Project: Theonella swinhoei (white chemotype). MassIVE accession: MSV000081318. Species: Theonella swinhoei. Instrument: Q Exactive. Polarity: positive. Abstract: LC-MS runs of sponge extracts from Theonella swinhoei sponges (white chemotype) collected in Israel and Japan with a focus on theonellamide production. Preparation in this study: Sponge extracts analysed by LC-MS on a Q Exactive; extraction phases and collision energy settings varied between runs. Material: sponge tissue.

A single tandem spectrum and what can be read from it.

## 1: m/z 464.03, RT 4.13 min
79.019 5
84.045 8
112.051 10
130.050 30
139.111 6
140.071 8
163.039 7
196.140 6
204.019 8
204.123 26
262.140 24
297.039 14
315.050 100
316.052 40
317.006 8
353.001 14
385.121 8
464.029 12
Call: Fragments with one fitting formula: 140.071 C7H10NO2+, 130.050 C5H8NO3+, 112.051 C4H6N3O+, 84.045 C4H6NO+.
